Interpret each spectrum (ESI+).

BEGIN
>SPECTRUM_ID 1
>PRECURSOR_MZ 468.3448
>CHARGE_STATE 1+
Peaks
> 468.351 7 <precursor>
> 184.073 14 <C5H15NO4P+>
> 133.086 6
> 125.000 3
> 105.111 3
> 104.107 100 <C5H14NO+>
> 101.060 23 <C5H9O2+>
> 89.060 12
> 86.097 6 <C5H12N+>
> 85.102 2
> 71.086 3
> 60.081 2
> 59.050 5 <C3H7O+>
> 57.071 3
END
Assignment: Probably LPC O-15:0, C23H50NO6P, as [M+H]+. Confidence 0.86. It comes off at 1395 s.

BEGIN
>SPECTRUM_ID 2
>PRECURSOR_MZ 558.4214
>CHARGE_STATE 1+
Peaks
> 175.133 5 <C9H19O3+>
> 133.086 5 <C6H13O3+>
> 117.091 31 <C6H13O2+>
> 115.076 5 <C6H11O2+>
> 89.060 13 <C4H9O2+>
> 71.086 5 <C5H11+>
> 59.050 100 <C3H7O+>
> 57.034 9 <C3H5O+>
END
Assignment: Tentatively PPG (9), CC(O)COC(C)COC(C)COC(C)COC(C)COC(C)COC(C)COC(C)COC(C)CO (C27H56O10, [M+NH4]+). Class: Organooxygen compounds. Confidence 0.58. It comes off at 1396 s.
Candidates for C27H56O10 [M+NH4]+, with the chance of each: 58% PPG (9), CC(O)COC(C)COC(C)COC(C)COC(C)COC(C)COC(C)COC(C)COC(C)CO; 42% not listed

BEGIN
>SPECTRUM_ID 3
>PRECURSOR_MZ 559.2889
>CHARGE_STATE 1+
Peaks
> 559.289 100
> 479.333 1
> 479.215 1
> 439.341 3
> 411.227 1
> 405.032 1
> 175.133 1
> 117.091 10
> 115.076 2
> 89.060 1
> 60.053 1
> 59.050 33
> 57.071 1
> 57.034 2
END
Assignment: Fragments with one fitting formula: 117.091 C6H13O2+, 115.076 C6H11O2+, 57.034 C3H5O+. It comes off at 1396 s.

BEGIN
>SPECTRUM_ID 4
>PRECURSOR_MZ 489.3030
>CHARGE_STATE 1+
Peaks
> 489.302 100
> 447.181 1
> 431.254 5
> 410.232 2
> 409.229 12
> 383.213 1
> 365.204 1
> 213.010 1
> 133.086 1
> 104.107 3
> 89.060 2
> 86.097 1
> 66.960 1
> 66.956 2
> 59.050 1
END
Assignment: Ion formula C23H46NaO9+; adduct and structure open. Another ion of the same compound would help confirm this. It comes off at 1398 s.

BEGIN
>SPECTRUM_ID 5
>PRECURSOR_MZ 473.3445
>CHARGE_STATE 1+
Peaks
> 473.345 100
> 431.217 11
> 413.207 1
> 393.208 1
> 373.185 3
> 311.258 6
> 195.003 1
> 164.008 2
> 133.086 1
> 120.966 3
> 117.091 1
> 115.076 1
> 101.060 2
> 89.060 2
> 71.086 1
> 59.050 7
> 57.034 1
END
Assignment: Fragments with one fitting formula: 117.091 C6H13O2+, 115.076 C6H11O2+, 101.060 C5H9O2+, 89.060 C4H9O2+, 71.086 C5H11+, 57.034 C3H5O+. It comes off at 1400 s.

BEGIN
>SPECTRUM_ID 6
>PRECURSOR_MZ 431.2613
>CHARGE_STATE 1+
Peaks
> 431.263 100 <precursor>
> 373.139 1
> 371.240 1
> 133.086 1 <C6H13O3+>
> 98.985 6
> 89.060 1 <C4H9O2+>
> 59.050 1 <C3H7O+>
END
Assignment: Best ion formula, uncertain: C20H40NaO8+. Confidence 0.66. It comes off at 1400 s.

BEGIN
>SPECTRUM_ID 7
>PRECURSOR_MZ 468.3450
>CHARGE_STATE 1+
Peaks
> 468.352 8 <precursor>
> 184.073 13 <C5H15NO4P+>
> 133.086 9
> 125.000 3
> 105.111 2
> 104.107 100 <C5H14NO+>
> 102.063 4
> 101.060 30 <C5H9O2+>
> 89.060 17
> 86.097 6 <C5H12N+>
> 85.102 3
> 71.086 6 <C5H11+>
> 59.050 7 <C3H7O+>
> 57.071 5 <C4H9+>
END
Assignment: Probably LPC O-15:0, C23H50NO6P, as [M+H]+. Confidence 0.86. It comes off at 1401 s.

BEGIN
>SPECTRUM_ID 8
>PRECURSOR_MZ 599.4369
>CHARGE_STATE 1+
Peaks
> 133.086 14 <C6H13O3+>
> 117.091 23 <C6H13O2+>
> 115.076 3
> 101.060 24 <C5H9O2+>
> 99.081 2
> 89.060 29 <C4H9O2+>
> 85.102 5 <C6H13+>
> 73.065 2
> 71.086 6 <C5H11+>
> 59.050 100 <C3H7O+>
> 57.071 7 <C4H9+>
> 57.034 11 <C3H5O+>
END
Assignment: Tentatively CC(O)COC(C)COC(C)COC(C)COC(C)COCC(C)OCC(C)OCC(C)OCC(C)OCC(C)O or a related isomer (C30H62O11, [M+H]+). Class: Organooxygen compounds. Confidence 0.52. It comes off at 1401 s.
Candidates for C30H62O11 [M+H]+, with the chance of each: 30% PPG (10), CC(O)COC(C)COC(C)COC(C)COC(C)COC(C)COC(C)COC(C)COC(C)COC(C)CO; 13% CC(O)COC(C)COC(C)COC(C)COC(C)COCC(C)OCC(C)OCC(C)OCC(C)OCC(C)O; 57% not listed

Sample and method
Source: Bathymodiolus gladius
Acquired on: Q Exactive
Preparation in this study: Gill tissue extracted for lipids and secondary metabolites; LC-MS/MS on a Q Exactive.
Run details: material: gill tissue
Data set: Bathymodiolus comp
